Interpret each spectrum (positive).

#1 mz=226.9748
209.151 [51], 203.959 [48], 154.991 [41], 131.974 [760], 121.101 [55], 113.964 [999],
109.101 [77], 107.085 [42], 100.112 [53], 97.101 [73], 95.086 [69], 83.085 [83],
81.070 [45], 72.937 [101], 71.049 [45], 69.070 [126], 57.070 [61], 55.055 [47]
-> Reads as iron adduct ion (FeC6H7N2O4+). Retention 7 s.

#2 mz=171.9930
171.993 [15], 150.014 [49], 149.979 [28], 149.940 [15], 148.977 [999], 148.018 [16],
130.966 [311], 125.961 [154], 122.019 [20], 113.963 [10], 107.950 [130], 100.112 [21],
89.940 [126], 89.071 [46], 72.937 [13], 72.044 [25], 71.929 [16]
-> Reads as inorganic or metal-containing ion. Retention 13 s.

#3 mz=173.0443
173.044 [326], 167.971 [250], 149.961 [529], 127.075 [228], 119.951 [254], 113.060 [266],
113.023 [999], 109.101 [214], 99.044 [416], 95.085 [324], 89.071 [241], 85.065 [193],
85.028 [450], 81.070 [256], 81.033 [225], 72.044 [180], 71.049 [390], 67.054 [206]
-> Tentative composition C7H9O5+. Retention 9 s.
Fragment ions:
  67.054 = C5H7+
  71.049 = C4H7O+
  81.033 = C5H5O+ (loss of C2H4O4)
  85.028 = C4H5O2+ (loss of C3H4O3)
  85.065 = C5H9O+ (loss of C2O4)
  99.044 = C5H7O2+ (loss of C2H2O3)
  113.023 = C5H5O3+ (loss of C2H4O2)
  173.044 = C7H9O5+ (precursor)

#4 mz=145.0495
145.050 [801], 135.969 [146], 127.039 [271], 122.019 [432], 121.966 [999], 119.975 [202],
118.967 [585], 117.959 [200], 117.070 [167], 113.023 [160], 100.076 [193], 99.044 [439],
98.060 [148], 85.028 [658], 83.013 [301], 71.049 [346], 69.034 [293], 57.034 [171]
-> The ion is C6H9O4+. Retention 6 s.

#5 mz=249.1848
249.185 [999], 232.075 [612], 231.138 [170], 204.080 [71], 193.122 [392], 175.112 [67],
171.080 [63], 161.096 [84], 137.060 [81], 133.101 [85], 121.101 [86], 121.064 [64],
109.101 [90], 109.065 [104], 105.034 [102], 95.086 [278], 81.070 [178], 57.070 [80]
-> Ion C16H25O2+, likely [M+H]+ of C16H24O2; structure open. Retention 10 s.
Fragment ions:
  57.070 = C4H9+
  81.070 = C6H9+
  95.086 = C7H11+
  105.034 = C7H5O+
  109.065 = C7H9O+
  109.101 = C8H13+
  121.064 = C8H9O+
  121.101 = C9H13+
  133.101 = C10H13+
  137.060 = C8H9O2+
  161.096 = C11H13O+ (loss of C5H12O)
  175.112 = C12H15O+ (loss of C4H10O)
  193.122 = C12H17O2+ (loss of C4H8)
  249.185 = C16H25O2+ (precursor)

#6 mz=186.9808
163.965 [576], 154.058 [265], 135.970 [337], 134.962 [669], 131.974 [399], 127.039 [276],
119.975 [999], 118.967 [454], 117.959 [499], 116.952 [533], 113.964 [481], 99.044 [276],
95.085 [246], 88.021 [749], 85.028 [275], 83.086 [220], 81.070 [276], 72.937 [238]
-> Reads as inorganic or metal-containing ion. A better scan would help confirm this. Retention 7 s.

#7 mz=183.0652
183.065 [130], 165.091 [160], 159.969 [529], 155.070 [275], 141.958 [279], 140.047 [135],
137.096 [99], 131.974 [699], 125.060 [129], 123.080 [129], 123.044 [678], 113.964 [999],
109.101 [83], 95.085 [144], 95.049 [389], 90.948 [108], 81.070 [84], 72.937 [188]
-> Ion C9H11O4+, likely [M+H]+ of C9H10O4; structure open. Some main peaks are unassigned, so the spectrum may be mixed. Retention 6 s.

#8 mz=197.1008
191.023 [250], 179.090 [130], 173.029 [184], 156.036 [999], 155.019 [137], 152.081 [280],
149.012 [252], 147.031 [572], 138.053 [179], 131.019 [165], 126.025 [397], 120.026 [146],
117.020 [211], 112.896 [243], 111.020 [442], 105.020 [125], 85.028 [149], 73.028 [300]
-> The ion is C6H14N4NaO2+. A better scan would help confirm this. Some main peaks are unassigned, so the spectrum may be mixed. Retention 15 s.

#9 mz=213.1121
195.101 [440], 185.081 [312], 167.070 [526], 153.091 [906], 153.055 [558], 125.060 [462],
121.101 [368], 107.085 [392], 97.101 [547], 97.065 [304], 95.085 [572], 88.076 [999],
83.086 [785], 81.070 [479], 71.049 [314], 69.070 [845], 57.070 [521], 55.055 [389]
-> Ion C11H17O4+, likely [M+H]+ of C11H16O4; structure open. Retention 10 s.
Fragment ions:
  55.055 = C4H7+
  57.070 = C4H9+
  69.070 = C5H9+
  71.049 = C4H7O+
  81.070 = C6H9+
  83.086 = C6H11+
  95.085 = C7H11+
  97.065 = C6H9O+
  97.101 = C7H13+
  107.085 = C8H11+
  121.101 = C9H13+ (loss of C2H4O4)
  125.060 = C7H9O2+ (loss of C4H8O2)
  153.055 = C8H9O3+ (loss of C3H8O)
  153.091 = C9H13O2+ (loss of C2H4O2)
  167.070 = C9H11O3+ (loss of C2H6O)
  185.081 = C9H13O4+ (loss of C2H4)
  195.101 = C11H15O3+ (loss of H2O)

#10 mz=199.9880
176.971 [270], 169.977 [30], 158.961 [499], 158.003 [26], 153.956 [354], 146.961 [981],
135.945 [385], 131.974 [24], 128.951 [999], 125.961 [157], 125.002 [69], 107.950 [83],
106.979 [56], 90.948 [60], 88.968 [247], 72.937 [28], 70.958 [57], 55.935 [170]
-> Reads as inorganic or metal-containing ion. Retention 13 s.

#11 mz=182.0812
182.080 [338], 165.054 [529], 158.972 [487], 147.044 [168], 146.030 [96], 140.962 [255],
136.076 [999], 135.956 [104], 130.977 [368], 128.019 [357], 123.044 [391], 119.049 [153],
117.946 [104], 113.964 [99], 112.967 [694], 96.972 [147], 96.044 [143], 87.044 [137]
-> [M+H]+ of C9H11NO3; best candidate, uncertain: Tyrosine, NC(Cc1ccc(O)cc1)C(=O)O. Retention 16 s.
Chance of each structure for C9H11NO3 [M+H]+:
  Tyrosine, NC(Cc1ccc(O)cc1)C(=O)O (0.65)
  none of these (0.35)
Fragment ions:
  87.044 = C4H7O2+ (loss of C5H5NO)
  96.044 = C5H6NO+ (loss of C4H6O2)
  119.049 = C8H7O+ (loss of CH5NO2)
  123.044 = C7H7O2+ (loss of C2H5NO)
  136.076 = C8H10NO+ (loss of CH2O2)
  147.044 = C9H7O2+ (loss of H2O + NH3)
  165.054 = C9H9O3+ (loss of NH3)
  182.080 = C9H12NO3+ (precursor)

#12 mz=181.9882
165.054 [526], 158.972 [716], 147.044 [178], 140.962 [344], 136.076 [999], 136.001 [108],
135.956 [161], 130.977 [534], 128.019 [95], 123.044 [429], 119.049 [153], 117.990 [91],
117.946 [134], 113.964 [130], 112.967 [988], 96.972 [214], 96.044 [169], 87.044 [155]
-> Reads as inorganic or metal-containing ion. A better scan would help confirm this. Retention 15 s.

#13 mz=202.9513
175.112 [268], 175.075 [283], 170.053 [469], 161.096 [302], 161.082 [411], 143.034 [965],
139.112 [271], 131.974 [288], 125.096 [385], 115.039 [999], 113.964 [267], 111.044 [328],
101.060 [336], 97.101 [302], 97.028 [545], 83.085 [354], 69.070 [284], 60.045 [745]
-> Reads as iron adduct ion (FeC4H5NO5+). A better scan would help confirm this. Retention 14 s.

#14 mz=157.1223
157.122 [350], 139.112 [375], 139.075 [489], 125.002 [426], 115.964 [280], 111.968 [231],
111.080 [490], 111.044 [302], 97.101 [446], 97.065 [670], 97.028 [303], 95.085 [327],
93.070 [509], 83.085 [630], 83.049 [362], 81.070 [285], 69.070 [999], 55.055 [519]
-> Mass differences fit H2O to 139.112, C2H6O to 111.080, C2H4O2 to 97.101. Fragments with one fitting formula: 139.112 C9H15O+, 111.080 C7H11O+, 97.101 C7H13+, 97.065 C6H9O+, 95.085 C7H11+, 83.085 C6H11+, 83.049 C5H7O+, 81.070 C6H9+, 69.070 C5H9+, 55.055 C4H7+. No formula scored well. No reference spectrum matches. Retention 7 s.

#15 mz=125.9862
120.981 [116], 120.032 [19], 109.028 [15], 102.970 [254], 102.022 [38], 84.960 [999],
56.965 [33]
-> Reads as calcium adduct ion (CaC3H4NO2+). Retention 14 s.

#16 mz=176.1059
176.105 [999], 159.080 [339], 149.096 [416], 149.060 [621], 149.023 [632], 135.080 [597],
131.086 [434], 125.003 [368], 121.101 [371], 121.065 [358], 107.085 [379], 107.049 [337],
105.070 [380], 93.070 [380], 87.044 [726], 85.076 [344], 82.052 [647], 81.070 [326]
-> Mass differences fit NH3 to 159.080, HCN to 149.096. Fragments with one fitting formula: 149.096 C10H13O+, 131.086 C10H11+, 121.101 C9H13+, 121.065 C8H9O+, 107.085 C8H11+, 107.049 C7H7O+, 105.070 C8H9+, 93.070 C7H9+, 81.070 C6H9+. No formula scored well. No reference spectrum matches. Retention 11 s.

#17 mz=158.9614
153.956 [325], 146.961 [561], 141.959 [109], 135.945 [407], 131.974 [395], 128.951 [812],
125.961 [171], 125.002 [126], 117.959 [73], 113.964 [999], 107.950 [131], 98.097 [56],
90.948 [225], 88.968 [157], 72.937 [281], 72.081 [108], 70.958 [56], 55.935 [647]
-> Reads as inorganic or metal-containing ion. Retention 13 s.

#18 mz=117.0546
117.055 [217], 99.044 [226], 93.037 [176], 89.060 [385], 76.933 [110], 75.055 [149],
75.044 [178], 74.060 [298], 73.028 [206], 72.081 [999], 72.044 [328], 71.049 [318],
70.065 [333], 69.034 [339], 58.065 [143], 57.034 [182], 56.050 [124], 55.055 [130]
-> Mass differences fit H2O to 99.044, CO to 89.060, CH2O2 to 71.049, C2H4O2 to 57.034. Fragments with one fitting formula: 99.044 C5H7O2+, 89.060 C4H9O2+, 75.055 C2H7N2O+, 75.044 C3H7O2+, 73.028 C3H5O2+, 72.044 C3H6NO+, 71.049 C4H7O+, 69.034 C4H5O+, 57.034 C3H5O+, 56.050 C3H6N+, 55.055 C4H7+. Possible markers: 89.060 (polyethylene glycol unit). No formula scored well. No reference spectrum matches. Retention 8 s.

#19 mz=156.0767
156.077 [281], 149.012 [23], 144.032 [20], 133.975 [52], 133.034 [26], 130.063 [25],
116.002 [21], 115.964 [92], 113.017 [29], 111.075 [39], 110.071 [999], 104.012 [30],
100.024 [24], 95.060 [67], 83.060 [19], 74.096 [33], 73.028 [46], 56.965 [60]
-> [M+H]+ of C6H9N3O2; best candidate, uncertain: histidine, NC(Cc1c[nH]cn1)C(=O)O. A better scan would help confirm this. Retention 15 s.
Chance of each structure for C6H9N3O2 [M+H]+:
  histidine, NC(Cc1c[nH]cn1)C(=O)O (0.54)
  none of these (0.46)
Fragment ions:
  73.028 = C3H5O2+ (loss of C3H5N3)
  95.060 = C5H7N2+ (loss of CH3NO2)
  110.071 = C5H8N3+ (loss of CH2O2)
  156.077 = C6H10N3O2+ (precursor)

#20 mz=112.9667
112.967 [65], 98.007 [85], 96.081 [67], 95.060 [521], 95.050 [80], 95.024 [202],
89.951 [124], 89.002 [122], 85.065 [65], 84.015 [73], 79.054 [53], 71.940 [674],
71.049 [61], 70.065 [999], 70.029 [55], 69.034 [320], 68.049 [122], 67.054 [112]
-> No formula scored well. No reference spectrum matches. Retention 15 s.

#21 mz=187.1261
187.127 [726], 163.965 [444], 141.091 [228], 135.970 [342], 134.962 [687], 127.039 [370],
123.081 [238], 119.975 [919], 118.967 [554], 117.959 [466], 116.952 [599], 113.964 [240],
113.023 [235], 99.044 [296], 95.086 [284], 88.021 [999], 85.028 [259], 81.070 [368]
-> Reads as inorganic or metal-containing ion. A better scan would help confirm this. Retention 8 s.

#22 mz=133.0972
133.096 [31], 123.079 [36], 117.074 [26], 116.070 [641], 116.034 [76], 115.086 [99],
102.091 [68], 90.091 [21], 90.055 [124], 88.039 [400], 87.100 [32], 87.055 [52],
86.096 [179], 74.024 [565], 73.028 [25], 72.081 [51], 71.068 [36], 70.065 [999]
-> The ion is C5H13N2O2+. Class: Carboxylic acids and derivatives. A better scan would help confirm this. Retention 15 s.
Fragment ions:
  70.065 = C4H8N+ (loss of CH5NO2)
  72.081 = C4H10N+ (loss of CH3NO2)
  74.024 = C2H4NO2+ (loss of C3H9N)
  87.055 = C3H7N2O+ (loss of C2H6O)
  88.039 = C3H6NO2+ (loss of C2H7N)
  90.055 = C3H8NO2+ (loss of C2H5N)
  115.086 = C5H11N2O+ (loss of H2O)
  116.070 = C5H10NO2+ (loss of NH3)
  133.096 = C5H13N2O2+ (precursor)

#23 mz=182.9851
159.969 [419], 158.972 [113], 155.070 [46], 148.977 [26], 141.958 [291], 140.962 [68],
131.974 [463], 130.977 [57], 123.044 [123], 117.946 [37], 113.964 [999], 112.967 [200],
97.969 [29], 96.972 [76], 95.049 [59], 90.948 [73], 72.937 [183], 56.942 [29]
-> Reads as inorganic or metal-containing ion. Retention 14 s.

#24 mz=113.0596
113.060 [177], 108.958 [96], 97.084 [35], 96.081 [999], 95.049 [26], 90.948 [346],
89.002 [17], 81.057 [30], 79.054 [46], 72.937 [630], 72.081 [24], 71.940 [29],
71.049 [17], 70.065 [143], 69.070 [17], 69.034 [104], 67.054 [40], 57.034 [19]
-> Fragments with one fitting formula: 69.034 C4H5O+. No formula scored well. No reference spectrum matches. Retention 13 s.

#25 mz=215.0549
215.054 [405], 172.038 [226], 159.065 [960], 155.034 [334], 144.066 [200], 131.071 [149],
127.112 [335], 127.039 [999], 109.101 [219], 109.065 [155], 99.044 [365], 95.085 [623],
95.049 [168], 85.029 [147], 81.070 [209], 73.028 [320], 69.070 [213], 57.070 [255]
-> Ion C9H11O6+, likely [M+H]+ of C9H10O6; structure open. Retention 7 s.
Fragment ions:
  69.070 = C5H9+
  73.028 = C3H5O2+
  81.070 = C6H9+
  85.029 = C4H5O2+
  95.049 = C6H7O+
  99.044 = C5H7O2+
  109.065 = C7H9O+
  127.039 = C6H7O3+ (loss of C3H4O3)
  131.071 = C6H11O3+ (loss of C3O3)
  155.034 = C7H7O4+ (loss of C2H4O2)
  159.065 = C7H11O4+ (loss of C2O2)
  215.054 = C9H11O6+ (precursor)

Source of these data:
Source given for the study: built environment
Mass spectrometer: Q Exactive
Run details: method: C18 positive ESI Q Exactive Plus; surface location: door_handle_lab; setting: research building; extract: 50% ethanol; material: metal surface swab
Study: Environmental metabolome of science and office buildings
